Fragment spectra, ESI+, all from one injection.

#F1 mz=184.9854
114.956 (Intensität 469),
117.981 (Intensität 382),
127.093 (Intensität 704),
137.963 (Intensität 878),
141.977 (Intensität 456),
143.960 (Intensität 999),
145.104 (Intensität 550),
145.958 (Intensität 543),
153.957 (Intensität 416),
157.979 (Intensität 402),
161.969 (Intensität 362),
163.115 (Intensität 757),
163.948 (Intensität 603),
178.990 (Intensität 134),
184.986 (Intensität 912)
Likely inorganic or metal-containing ion. A better scan would help confirm this. tR 7.3 min.

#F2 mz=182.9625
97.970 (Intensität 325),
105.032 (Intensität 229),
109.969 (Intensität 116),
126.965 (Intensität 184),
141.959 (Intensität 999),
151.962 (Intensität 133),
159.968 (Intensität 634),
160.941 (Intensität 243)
Likely inorganic or metal-containing ion. tR 7.4 min.

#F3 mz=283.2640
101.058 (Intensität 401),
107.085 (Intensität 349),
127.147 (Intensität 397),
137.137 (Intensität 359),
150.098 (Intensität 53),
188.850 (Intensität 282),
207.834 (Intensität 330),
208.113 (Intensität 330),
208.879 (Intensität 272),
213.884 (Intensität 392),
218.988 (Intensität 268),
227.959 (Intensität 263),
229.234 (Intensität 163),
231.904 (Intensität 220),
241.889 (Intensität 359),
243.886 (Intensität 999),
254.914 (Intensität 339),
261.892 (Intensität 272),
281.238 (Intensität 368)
Ion formula probably C18H35O2+. A better scan would help confirm this. Much of the strong signal is not assigned to this ion. tR 7.5 min.

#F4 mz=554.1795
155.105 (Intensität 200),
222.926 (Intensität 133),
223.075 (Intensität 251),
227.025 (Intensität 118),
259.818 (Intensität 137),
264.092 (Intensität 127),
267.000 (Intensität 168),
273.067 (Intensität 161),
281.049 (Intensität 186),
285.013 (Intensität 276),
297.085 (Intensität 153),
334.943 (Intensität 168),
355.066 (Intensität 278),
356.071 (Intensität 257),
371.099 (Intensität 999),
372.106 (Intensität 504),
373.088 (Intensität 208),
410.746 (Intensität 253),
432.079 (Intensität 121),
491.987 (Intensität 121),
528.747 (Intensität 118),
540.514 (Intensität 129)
Likely siloxane background ion. A better scan would help confirm this. tR 7.5 min.

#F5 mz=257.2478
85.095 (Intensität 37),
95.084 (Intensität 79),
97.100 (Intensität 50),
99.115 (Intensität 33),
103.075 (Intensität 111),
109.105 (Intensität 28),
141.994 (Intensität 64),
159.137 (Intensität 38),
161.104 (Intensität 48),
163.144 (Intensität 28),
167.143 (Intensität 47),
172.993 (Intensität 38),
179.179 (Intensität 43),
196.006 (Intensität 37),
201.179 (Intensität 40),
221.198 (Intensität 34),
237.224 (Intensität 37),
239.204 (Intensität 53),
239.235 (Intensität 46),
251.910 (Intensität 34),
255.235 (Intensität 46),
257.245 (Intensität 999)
Composition C16H33O2+; not identified further. tR 7.5 min.

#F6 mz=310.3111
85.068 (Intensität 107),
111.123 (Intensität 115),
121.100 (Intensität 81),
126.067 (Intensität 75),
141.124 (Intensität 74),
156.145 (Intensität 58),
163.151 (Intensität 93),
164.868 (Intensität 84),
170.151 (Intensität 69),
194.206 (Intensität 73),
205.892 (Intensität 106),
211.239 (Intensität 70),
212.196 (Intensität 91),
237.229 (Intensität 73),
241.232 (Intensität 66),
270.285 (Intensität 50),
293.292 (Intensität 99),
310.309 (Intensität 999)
Ion formula probably C20H40NO+. A better scan would help confirm this. tR 7.7 min.

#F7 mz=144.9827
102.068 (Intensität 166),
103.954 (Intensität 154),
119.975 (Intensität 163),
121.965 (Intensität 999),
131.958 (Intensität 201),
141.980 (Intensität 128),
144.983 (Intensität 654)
Likely inorganic or metal-containing ion. tR 7.7 min.

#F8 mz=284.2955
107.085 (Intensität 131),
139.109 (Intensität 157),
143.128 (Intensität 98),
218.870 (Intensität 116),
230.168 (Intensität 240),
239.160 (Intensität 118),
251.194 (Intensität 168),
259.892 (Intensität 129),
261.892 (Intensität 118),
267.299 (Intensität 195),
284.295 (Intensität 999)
Ion formula probably C18H38NO+. tR 7.7 min.

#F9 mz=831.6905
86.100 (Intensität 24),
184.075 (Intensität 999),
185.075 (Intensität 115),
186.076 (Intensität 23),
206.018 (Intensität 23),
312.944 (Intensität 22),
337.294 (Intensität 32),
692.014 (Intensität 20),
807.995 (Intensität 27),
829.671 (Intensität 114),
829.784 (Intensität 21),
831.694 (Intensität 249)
Ion formula probably C47H96N2O7P+. A better scan would help confirm this. tR 7.8 min.

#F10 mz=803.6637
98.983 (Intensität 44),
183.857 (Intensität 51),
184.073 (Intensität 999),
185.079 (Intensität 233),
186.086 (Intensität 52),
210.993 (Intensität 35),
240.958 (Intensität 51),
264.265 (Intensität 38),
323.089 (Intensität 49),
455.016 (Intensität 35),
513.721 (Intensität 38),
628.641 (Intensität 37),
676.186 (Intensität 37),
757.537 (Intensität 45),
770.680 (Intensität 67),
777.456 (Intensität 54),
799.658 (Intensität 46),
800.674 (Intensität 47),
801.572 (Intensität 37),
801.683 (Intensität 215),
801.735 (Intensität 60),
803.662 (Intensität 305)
Main product ions: 184.073 C5H15NO4P+, 98.983 H4O4P+. A weak lead: SM 40:1;O3, C45H91N2O7P, [M+H]+. tR 7.9 min.

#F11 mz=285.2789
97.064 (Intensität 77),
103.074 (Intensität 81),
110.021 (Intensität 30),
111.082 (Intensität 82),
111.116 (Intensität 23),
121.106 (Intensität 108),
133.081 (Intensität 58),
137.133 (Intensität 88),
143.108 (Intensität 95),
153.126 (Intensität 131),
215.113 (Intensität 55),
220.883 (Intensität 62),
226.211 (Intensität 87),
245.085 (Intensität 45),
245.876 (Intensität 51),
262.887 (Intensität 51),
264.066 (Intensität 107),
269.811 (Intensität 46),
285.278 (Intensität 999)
Assigned ions: 137.133 C10H17+, 103.074 C5H11O2+, 97.064 C6H9O+. Likely formula C18H36O2 ([M+H]+, ion C18H37O2+). tR 8.1 min.

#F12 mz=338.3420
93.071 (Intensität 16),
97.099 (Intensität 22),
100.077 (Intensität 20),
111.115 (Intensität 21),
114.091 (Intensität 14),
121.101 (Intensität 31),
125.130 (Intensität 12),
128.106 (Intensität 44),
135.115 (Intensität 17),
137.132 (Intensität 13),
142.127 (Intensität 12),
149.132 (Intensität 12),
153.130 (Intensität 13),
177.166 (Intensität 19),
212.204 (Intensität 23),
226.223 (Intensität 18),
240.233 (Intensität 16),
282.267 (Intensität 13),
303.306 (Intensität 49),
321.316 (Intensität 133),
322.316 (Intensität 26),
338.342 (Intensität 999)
Assigned ions: 321.316 C22H41O+, 303.306 C22H39+, 128.106 C7H14NO+, 121.101 C9H13+. Probably FA 22:1 amide, C22H43NO, as [M+H]+. tR 8.2 min.

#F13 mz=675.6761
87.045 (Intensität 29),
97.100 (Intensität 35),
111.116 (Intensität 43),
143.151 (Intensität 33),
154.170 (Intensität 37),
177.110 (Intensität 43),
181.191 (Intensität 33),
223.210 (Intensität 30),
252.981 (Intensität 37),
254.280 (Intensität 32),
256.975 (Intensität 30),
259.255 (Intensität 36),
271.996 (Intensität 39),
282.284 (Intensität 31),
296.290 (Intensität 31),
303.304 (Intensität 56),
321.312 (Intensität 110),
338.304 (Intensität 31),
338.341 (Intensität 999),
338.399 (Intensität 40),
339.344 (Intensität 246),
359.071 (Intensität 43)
Assigned ions: 338.341 C22H44NO+, 303.304 C22H39+. Ion formula probably C44H87N2O2+. tR 8.2 min.

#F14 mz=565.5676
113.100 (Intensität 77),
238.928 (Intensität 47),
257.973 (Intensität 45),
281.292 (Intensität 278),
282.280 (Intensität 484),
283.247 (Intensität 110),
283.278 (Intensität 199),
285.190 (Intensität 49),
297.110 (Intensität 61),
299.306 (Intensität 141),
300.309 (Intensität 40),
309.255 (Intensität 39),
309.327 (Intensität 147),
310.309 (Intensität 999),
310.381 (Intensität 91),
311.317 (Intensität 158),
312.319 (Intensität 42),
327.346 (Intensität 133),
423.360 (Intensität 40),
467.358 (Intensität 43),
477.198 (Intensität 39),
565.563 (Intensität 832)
Ion formula probably C36H73N2O2+. tR 8.4 min.
Ranked candidates for C36H72N2O2 [M+H]+: N-[2-(hexadecanoylamino)ethyl]octadecanamide, CCCCCCCCCCCCCCCCCC(=O)NCCNC(=O)CCCCCCCCCCCCCCC, p=36% | N-[4-(hexadecanoylamino)butyl]hexadecanamide, CCCCCCCCCCCCCCCC(=O)NCCCCNC(=O)CCCCCCCCCCCCCCC, p=7% | none of these, p=57%

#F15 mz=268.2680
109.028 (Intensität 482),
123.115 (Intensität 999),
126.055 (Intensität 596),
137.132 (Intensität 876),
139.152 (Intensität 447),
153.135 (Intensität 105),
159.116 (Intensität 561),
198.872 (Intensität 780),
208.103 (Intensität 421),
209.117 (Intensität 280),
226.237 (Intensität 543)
No confident match or formula. tR 8.5 min.

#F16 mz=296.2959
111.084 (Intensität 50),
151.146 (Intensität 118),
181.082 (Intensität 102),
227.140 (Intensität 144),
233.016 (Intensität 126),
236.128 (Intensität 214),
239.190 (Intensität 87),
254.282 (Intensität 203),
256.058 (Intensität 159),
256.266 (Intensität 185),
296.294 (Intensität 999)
Ion formula probably C19H38NO+. A better scan would help confirm this. tR 8.7 min.

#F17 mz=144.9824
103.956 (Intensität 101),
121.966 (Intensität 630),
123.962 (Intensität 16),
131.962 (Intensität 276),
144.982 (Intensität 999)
Likely inorganic or metal-containing ion. tR 8.7 min.

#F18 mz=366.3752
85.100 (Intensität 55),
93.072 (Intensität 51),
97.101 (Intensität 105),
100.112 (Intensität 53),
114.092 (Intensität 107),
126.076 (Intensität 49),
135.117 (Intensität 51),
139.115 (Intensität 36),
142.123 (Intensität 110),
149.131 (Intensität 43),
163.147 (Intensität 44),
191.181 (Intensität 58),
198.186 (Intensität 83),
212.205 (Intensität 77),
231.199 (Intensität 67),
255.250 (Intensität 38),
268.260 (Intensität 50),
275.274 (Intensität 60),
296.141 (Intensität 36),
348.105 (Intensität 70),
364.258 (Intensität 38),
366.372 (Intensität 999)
Ion formula probably C24H48NO+. A better scan would help confirm this. tR 8.7 min.

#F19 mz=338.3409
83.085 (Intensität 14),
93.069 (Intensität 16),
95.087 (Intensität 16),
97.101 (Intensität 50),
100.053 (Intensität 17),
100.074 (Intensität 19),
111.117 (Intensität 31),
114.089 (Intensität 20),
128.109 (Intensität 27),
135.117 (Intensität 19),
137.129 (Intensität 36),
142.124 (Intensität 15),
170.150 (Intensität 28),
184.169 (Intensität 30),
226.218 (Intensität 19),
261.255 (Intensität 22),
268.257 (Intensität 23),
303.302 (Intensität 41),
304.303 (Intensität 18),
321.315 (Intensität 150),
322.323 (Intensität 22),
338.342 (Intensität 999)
Fragment formulas: 321.315 C22H41O+, 111.117 C8H15+, 97.101 C7H13+. Probably FA 22:1 amide, C22H43NO, as [M+H]+. tR 8.8 min.

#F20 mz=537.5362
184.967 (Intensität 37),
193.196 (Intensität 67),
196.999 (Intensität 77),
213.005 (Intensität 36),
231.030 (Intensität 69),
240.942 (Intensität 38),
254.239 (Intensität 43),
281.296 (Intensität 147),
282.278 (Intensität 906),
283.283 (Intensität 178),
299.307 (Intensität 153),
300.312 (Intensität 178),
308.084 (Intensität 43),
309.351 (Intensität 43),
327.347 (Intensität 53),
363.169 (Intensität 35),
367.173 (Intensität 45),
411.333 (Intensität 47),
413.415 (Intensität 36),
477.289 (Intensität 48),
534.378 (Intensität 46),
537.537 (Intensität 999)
Likely formula C34H68N2O2 ([M+H]+, ion C34H69N2O2+). A better scan would help confirm this. tR 8.8 min.
Ranked candidates for C34H68N2O2 [M+H]+: N-[2-(hexadecanoylamino)ethyl]hexadecanamide, CCCCCCCCCCCCCCCC(=O)NCCNC(=O)CCCCCCCCCCCCCCC, p=21% | 2-hexyl-N-[2-(2-hexyldecanoylamino)ethyl]decanamide, CCCCCCCCC(CCCCCC)C(=O)NCCNC(=O)C(CCCCCC)CCCCCCCC, p=3% | none of these, p=76%

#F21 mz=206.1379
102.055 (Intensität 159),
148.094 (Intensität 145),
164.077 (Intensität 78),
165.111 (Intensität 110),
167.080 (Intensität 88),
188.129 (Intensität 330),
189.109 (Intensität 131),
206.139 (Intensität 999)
Fragment formulas: 188.129 C9H18NO3+, 102.055 C4H8NO2+. Ion formula probably C9H20NO4+. tR 8.8 min.

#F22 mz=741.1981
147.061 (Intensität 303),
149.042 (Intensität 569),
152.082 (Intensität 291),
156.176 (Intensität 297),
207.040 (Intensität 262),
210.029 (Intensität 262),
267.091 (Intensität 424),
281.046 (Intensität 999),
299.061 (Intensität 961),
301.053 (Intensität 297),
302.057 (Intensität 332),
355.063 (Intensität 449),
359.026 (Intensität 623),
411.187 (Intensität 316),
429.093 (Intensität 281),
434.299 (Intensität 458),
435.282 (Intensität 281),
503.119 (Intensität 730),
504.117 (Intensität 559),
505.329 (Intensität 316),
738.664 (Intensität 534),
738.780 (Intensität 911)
Likely siloxane background ion. A better scan would help confirm this. tR 8.8 min.

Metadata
Acquired on: maXis
Run type: blank
Method: C18 reverse phase, ESI positive, maXis
Title: Children Saliva
Tags: Saliva Childhood Caries Health
